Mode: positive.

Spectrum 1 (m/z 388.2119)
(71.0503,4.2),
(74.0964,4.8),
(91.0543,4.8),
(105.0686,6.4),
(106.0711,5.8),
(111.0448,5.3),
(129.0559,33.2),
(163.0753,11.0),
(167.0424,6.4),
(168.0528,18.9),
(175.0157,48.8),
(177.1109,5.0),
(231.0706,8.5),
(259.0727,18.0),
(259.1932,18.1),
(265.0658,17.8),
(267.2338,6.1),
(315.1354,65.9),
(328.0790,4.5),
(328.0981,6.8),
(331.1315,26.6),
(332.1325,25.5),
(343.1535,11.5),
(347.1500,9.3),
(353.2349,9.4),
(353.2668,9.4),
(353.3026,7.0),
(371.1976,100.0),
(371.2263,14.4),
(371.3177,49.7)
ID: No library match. No formula scored well. Neutral losses: C2H7N to 343.1535. By mass alone: 111.0448 C6H7O2+. Retention time: 62 s.

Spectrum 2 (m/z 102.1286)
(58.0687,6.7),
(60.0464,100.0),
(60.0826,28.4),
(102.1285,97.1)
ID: Best ion formula, uncertain: C6H16N+. Retention time: 174 s.

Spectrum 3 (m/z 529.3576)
(122.0712,51.0) "C6H8N3+",
(126.0366,3.2) "C6H8NS+",
(408.2925,44.7) "C24H42NO2S+",
(529.3581,100.0) "C30H49N4O2S+ (precursor)"
ID: C30H49N4O2S+; most likely C30H49N4O2S as [M]+. No structure assigned. (p = 0.88). Retention time: 138 s.
Candidates for C30H49N4O2S [M]+, with the chance of each: CCCCCCCCC=CCCCCCCCC(=O)OCCc1sc[n+](Cc2cnc(C)nc2N)c1C (in silico) (14%); something else (86%)

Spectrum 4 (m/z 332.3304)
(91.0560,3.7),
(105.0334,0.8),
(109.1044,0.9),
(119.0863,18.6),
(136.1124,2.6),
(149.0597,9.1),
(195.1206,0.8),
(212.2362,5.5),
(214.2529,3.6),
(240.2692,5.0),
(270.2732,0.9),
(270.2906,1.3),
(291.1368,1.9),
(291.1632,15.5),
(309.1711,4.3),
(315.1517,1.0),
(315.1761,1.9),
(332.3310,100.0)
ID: Composition C23H42N+; not identified further. Retention time: 82 s.

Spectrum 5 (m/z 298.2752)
(67.0611,5.3),
(245.2203,4.5),
(250.2534,8.4) "C17H32N+ (loss of CH4O2)",
(256.9643,18.8),
(274.9766,5.4),
(280.2634,100.0) "C18H34NO+ (loss of H2O)",
(298.2743,31.7) "C18H36NO2+ (precursor)"
ID: Best ion formula, uncertain: C18H36NO2+. This scan alone may not settle the call. (p = 0.72). Retention time: 89 s.

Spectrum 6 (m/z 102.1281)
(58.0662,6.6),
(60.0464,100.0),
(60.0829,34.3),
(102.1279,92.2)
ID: Best ion formula, uncertain: C6H16N+. Much of the strong signal is not assigned to this ion. Retention time: 131 s.

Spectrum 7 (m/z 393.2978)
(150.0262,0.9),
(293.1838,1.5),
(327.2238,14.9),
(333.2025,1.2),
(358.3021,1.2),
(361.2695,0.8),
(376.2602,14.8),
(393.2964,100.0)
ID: Composition C22H42NaO4+; not identified further. Another ion of the same compound would help confirm this. Retention time: 147 s.

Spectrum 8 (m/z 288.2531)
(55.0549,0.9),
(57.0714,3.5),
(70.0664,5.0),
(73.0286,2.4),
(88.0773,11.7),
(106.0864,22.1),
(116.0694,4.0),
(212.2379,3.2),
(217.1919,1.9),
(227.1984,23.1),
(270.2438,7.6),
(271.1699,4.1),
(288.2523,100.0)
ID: Composition C16H34NO3+; not identified further. This scan alone may not settle the call. Retention time: 58 s.

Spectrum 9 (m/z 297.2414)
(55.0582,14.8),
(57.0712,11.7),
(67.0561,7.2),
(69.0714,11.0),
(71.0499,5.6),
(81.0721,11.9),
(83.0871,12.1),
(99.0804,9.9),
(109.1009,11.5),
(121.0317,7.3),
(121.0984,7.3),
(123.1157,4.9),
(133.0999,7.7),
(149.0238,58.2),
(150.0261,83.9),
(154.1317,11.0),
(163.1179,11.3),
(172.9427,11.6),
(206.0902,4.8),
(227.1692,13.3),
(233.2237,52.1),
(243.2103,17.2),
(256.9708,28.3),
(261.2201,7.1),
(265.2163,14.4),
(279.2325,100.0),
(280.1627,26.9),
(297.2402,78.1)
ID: Composition C18H33O3+; not identified further. This scan alone may not settle the call. Retention time: 67 s.

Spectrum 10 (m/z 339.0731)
(98.9756,3.9),
(101.0384,4.2) "C8H5+",
(128.0489,85.8) "C9H6N+",
(153.0286,10.4) "C6H5N2O3+",
(156.0435,82.8) "C10H6NO+",
(183.0243,6.1),
(227.0519,4.2),
(256.9621,22.6),
(275.0103,4.6),
(279.0529,4.7),
(283.1073,4.7),
(321.2428,4.0),
(339.0728,100.0) "C16H11N4O5+ (precursor)"
ID: Tentatively 1-[(2,4-dinitrophenyl)diazenyl]naphthalen-2-ol, O=[N+]([O-])c1ccc(N=Nc2c(O)ccc3ccccc23)c([N+](=O)[O-])c1 (C16H10N4O5, [M+H]+). (p = 0.63). Retention time: 64 s.
Candidates for C16H10N4O5 [M+H]+, with the chance of each: 1-[(2,4-dinitrophenyl)diazenyl]naphthalen-2-ol, O=[N+]([O-])c1ccc(N=Nc2c(O)ccc3ccccc23)c([N+](=O)[O-])c1 (63%); 2-[(2,4-dinitrophenyl)diazenyl]naphthalen-1-ol, O=[N+]([O-])c1ccc(N=Nc2ccc3ccccc3c2O)c([N+](=O)[O-])c1 (4%); 1-[(2,6-dinitrophenyl)diazenyl]naphthalen-2-ol, O=[N+]([O-])c1cccc([N+](=O)[O-])c1N=Nc1c(O)ccc2ccccc12 (4%); something else (29%)

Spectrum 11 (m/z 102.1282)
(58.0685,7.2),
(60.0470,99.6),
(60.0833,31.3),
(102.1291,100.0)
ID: Best ion formula, uncertain: C6H16N+. Retention time: 84 s.

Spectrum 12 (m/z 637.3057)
(337.0245,12.9),
(393.0870,15.4) "C15H23O8P2+",
(469.1184,10.8) "C21H27O8P2+",
(525.1808,35.6) "C25H35O8P2+",
(581.2430,100.0) "C29H43O8P2+ (loss of C4H8)",
(637.3060,75.5) "C33H51O8P2+ (precursor)"
ID: Best ion formula, uncertain: C33H51O8P2+. Another ion of the same compound would help confirm this. (p = 0.76). Retention time: 152 s.

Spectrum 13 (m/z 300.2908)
(57.0739,1.8),
(58.0691,0.9),
(60.0480,2.9),
(67.0574,2.1),
(72.0815,1.1) "C4H10N+",
(81.0714,1.1),
(83.0833,0.8),
(95.0878,1.2),
(100.0761,7.8) "C5H10NO+",
(100.0849,2.3),
(109.0985,1.6),
(163.1490,1.7) "C12H19+",
(180.9755,1.2),
(187.0065,1.2),
(188.0008,2.9),
(240.2308,5.3) "C15H30NO+ (loss of C3H8O)",
(264.2694,3.7) "C18H34N+ (loss of 2 H2O)",
(282.2531,1.5),
(282.2797,20.3) "C18H36NO+ (loss of H2O)",
(283.1739,6.3),
(283.2321,1.0),
(283.2605,9.5),
(283.2843,1.0),
(300.2892,100.0) "C18H38NO2+ (precursor)"
ID: Tentatively the lipid SPB 18:1;O2 (C18H37NO2, [M+H]+). (p = 0.58). Retention time: 97 s.

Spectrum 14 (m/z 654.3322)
(337.0241,4.4),
(393.0868,5.4) "C15H23O8P2+",
(525.1810,16.6) "C25H35O8P2+",
(581.2427,47.3) "C29H43O8P2+ (loss of C4H11N)",
(637.3047,100.0) "C33H51O8P2+ (loss of NH3)",
(654.3312,16.0) "C33H54NO8P2+ (precursor)"
ID: Tentatively CC(C)(C)c1ccc(OP2(=O)OCC3(CO2)COP(=O)(Oc2ccc(C(C)(C)C)cc2C(C)(C)C)OC3)c(C(C)(C)C)c1 (C33H50O8P2, [M+NH4]+). (p = 0.63). Retention time: 153 s.
Candidates for C33H50O8P2 [M+NH4]+, with the chance of each: CC(C)(C)c1ccc(OP2(=O)OCC3(CO2)COP(=O)(Oc2ccc(C(C)(C)C)cc2C(C)(C)C)OC3)c(C(C)(C)C)c1 (63%); something else (37%)

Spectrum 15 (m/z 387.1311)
(105.0690,5.4) "C8H9+",
(152.0582,4.0),
(167.0442,17.2) "C7H7N2O3+",
(168.0512,11.1) "C4H10NO6+",
(169.0599,5.5) "C7H9N2O3+",
(175.0145,40.3),
(231.0796,6.0),
(264.0615,16.1) "C11H10N3O5+",
(275.0668,14.0) "C13H11N2O5+",
(327.0758,7.0),
(330.0714,4.4) "C15H12N3O6+ (loss of C3H7N)",
(331.1302,100.0) "C17H19N2O5+ (loss of CN2O)",
(387.1312,16.7) "C18H19N4O6+ (precursor)"
ID: C18H19N4O6+; most likely C18H18N4O6 as [M+H]+. No structure assigned. This scan alone may not settle the call. (p = 0.85). Retention time: 77 s.
Candidates for C18H18N4O6 [M+H]+, with the chance of each: COc1cc([N+](=O)[O-])ccc1N=NC(C(C)=O)C(=O)Nc1ccccc1OC (40%); COc1ccc(N=NC(C(C)=O)C(=O)Nc2ccccc2OC)c([N+](=O)[O-])c1 (15%); something else (45%)

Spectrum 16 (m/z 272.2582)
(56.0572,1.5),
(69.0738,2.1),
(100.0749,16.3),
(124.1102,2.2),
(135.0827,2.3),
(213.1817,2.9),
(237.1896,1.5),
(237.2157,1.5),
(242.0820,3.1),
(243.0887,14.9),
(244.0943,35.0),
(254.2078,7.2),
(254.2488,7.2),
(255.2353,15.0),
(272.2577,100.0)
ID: Composition C16H34NO2+; not identified further. This scan alone may not settle the call. Retention time: 64 s.

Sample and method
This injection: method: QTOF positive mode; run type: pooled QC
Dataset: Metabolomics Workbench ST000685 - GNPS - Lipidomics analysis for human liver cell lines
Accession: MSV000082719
